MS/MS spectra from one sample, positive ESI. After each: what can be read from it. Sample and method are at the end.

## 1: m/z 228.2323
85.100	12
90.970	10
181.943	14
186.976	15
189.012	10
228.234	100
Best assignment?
Tentative composition C14H30NO+. Retention time: 7.3 min.

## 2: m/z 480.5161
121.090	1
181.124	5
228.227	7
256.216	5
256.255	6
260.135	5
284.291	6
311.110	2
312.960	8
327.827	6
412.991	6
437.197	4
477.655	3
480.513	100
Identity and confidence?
Tentative composition C32H66NO+. A better scan would help confirm this. Retention time: 9.1 min.

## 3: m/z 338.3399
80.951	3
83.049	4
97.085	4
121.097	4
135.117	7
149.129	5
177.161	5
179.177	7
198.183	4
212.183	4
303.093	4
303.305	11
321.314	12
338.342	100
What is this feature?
Tentative composition C22H44NO+. Estimated probability 0.87. Retention time: 8.4 min.
Peak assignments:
83.049: C5H7O+
135.117: C10H15+
177.161: C13H21+ loss of C9H23NO
179.177: C13H23+ loss of C9H21NO
198.183: C12H24NO+ loss of C10H20
303.305: C22H39+ loss of H2O + NH3
321.314: C22H41O+ loss of NH3
338.342: C22H44NO+ (precursor)

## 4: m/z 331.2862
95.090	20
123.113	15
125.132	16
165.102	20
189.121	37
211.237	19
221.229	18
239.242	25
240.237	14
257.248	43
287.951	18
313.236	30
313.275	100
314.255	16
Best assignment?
Tentatively the lipid MG 16:0 (C19H38O4, [M+H]+). Some main peaks are unassigned, so the spectrum may be mixed. Retention time: 7.2 min.

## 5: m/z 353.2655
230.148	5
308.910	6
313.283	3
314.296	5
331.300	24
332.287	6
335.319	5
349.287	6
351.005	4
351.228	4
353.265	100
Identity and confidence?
Tentative composition C19H38NaO4+. Another ion of the same compound would help confirm this. Retention time: 7.2 min.

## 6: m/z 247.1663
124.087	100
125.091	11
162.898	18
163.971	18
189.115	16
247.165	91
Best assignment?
Ion formula C12H19N6+; adduct and structure open. A better scan would help confirm this. Estimated probability 0.94. Retention time: 8.0 min.
Peak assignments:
124.087: C6H10N3+ loss of C6H9N3
189.115: C10H13N4+ loss of C2H6N2
247.165: C12H19N6+ (precursor)

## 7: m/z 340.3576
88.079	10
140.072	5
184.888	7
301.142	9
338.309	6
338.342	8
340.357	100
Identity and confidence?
Ion formula C22H46NO+; adduct and structure open. A better scan would help confirm this. Retention time: 8.6 min.

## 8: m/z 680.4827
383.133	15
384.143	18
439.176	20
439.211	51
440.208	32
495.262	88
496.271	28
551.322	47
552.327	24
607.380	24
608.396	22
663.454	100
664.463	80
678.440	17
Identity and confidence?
Tentative composition C42H67NO4P+. A better scan would help confirm this. Estimated probability 0.79. Retention time: 9.2 min.
Peak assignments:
495.262: C30H40O4P+ loss of C12H27N
551.322: C34H48O4P+ loss of C8H19N
552.327: C33H47NO4P+ loss of C9H20
663.454: C42H64O4P+ loss of NH3

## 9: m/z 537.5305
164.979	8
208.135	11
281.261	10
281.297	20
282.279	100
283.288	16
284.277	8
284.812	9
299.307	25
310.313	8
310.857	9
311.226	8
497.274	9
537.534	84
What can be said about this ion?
[M+H]+ of C34H68N2O2; a weak lead is N-[2-(hexadecanoylamino)ethyl]hexadecanamide, CCCCCCCCCCCCCCCC(=O)NCCNC(=O)CCCCCCCCCCCCCCC or something close to it. Class: Fatty Acyls. A better scan would help confirm this. Estimated probability 0.63. Retention time: 8.5 min.
Peak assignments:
281.261: C17H33N2O+
281.297: C18H37N2+
282.279: C18H36NO+
299.307: C18H39N2O+
537.534: C34H69N2O2+ (precursor)
Candidates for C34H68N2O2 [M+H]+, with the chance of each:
0.63 N-[2-(hexadecanoylamino)ethyl]hexadecanamide, CCCCCCCCCCCCCCCC(=O)NCCNC(=O)CCCCCCCCCCCCCCC
0.37 not listed

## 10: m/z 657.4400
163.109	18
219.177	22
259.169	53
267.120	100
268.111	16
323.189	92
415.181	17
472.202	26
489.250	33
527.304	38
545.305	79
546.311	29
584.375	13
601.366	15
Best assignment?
Tentatively CC(C)(C)c1cc(CCC(=O)OCC(CO)(CO)COC(=O)CCc2cc(C(C)(C)C)c(O)c(C(C)(C)C)c2)cc(C(C)(C)C)c1O (C39H60O8, [M+H]+). Class: Benzene and substituted derivatives. A better scan would help confirm this. Estimated probability 0.54. Retention time: 7.4 min.
Peak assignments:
259.169: C17H23O2+
267.120: C14H19O5+
489.250: C27H37O8+ loss of C12H24
545.305: C31H45O8+ loss of C8H16
601.366: C35H53O8+ loss of C4H8
Candidates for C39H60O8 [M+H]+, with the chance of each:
0.54 CC(C)(C)c1cc(CCC(=O)OCC(CO)(CO)COC(=O)CCc2cc(C(C)(C)C)c(O)c(C(C)(C)C)c2)cc(C(C)(C)C)c1O
0.03 CC(C)(C)c1cc(CCC(=O)OCC(C)(COC(=O)CCc2cc(C(C)(C)C)c(O)c(C(C)(C)C)c2)C(O)O)cc(C(C)(C)C)c1O
0.43 not listed

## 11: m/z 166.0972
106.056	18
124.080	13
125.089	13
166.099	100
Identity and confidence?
Tentative composition C8H12N3O+. A better scan would help confirm this. Retention time: 8.6 min.

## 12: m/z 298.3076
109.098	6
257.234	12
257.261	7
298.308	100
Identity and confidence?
Tentative composition C19H40NO+. A better scan would help confirm this. Retention time: 8.3 min.

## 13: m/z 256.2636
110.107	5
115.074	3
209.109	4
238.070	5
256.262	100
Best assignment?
Tentative composition C16H34NO+. A better scan would help confirm this. Retention time: 7.8 min.

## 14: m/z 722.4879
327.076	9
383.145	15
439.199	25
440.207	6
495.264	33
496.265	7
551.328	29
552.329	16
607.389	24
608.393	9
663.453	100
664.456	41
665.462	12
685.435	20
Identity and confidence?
Tentative composition C44H69NO5P+. Estimated probability 0.58. Retention time: 9.3 min.
Peak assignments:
439.199: C26H32O4P+
495.264: C30H40O4P+
551.328: C34H48O4P+ loss of C10H21NO
607.389: C38H56O4P+ loss of C6H13NO
663.453: C42H64O4P+ loss of C2H5NO
665.462: C42H66O4P+ loss of C2H3NO

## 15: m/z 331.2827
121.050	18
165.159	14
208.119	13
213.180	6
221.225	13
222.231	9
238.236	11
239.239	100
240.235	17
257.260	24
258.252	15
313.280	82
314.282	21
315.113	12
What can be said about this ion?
Tentative composition C19H39O4+. Some main peaks are unassigned, so the spectrum may be mixed. Retention time: 7.2 min.

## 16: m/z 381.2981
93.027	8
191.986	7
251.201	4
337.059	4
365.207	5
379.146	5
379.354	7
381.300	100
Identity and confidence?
Ion formula C21H42NaO4+; adduct and structure open. Another ion of the same compound would help confirm this. Retention time: 7.8 min.

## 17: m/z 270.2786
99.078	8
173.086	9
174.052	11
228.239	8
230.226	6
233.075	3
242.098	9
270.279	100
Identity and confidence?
Tentative composition C17H36NO+. A better scan would help confirm this. Retention time: 7.3 min.

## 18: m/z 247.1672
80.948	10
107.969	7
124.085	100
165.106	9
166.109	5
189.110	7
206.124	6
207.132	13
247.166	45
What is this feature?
Tentative composition C12H19N6+. Estimated probability 0.82. Retention time: 8.5 min.
Peak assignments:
124.085: C6H10N3+ loss of C6H9N3
166.109: C7H12N5+ loss of C5H7N
247.166: C12H19N6+ (precursor)

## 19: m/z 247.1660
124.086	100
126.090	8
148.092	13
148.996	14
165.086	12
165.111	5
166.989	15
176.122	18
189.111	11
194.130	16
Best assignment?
The ion at 124.086 would be the monomer if this is a proton-bound dimer. Retention time: 7.5 min.

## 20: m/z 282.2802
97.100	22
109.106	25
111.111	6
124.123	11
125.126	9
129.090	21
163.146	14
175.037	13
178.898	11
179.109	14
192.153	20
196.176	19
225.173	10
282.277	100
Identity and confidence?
Ion formula C18H36NO+; adduct and structure open. A better scan would help confirm this. Retention time: 7.3 min.

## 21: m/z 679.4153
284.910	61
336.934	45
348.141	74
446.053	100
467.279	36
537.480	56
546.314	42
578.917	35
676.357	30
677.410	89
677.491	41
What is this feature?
Tentative composition C39H60NaO8+. Another ion of the same compound would help confirm this. Retention time: 7.4 min.

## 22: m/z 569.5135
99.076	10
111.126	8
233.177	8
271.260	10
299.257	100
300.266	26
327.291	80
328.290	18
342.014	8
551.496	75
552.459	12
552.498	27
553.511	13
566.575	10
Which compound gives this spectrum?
Tentative composition C35H69O5+. Retention time: 9.3 min.
Peak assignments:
271.260: C17H35O2+
299.257: C18H35O3+
327.291: C20H39O3+
551.496: C35H67O4+ loss of H2O

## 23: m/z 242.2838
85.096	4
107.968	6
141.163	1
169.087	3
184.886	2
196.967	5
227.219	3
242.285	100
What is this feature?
Tentative composition C16H36N+. Retention time: 8.2 min.

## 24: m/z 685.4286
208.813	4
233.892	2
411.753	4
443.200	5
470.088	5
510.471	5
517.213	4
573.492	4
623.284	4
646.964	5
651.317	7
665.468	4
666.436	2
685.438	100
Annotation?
Ion formula C42H63NaO4P+; adduct and structure open. Another ion of the same compound would help confirm this. Retention time: 9.2 min.

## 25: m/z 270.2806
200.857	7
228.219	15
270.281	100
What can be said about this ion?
Tentative composition C17H36NO+. A better scan would help confirm this. Retention time: 7.3 min.

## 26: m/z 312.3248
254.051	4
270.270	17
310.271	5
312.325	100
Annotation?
Tentative composition C20H42NO+. A better scan would help confirm this. Retention time: 8.9 min.

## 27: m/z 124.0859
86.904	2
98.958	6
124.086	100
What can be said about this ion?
Tentative composition C6H10N3+. A better scan would help confirm this. Retention time: 7.7 min.

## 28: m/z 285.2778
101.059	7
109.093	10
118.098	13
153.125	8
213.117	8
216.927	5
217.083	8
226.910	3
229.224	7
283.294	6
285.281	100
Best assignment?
Ion formula C18H37O2+; adduct and structure open. A better scan would help confirm this. Retention time: 8.2 min.

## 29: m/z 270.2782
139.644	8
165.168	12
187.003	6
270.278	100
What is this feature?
Tentative composition C17H36NO+. A better scan would help confirm this. Retention time: 9.3 min.

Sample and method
Source: Staphylococcus aureus
MS platform: maXis
Preparation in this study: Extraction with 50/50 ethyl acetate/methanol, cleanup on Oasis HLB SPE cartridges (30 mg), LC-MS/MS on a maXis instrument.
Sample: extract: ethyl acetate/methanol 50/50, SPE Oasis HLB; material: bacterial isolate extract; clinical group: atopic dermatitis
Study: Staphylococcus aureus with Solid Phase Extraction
Keywords: metabolomics, LC-MS
Repository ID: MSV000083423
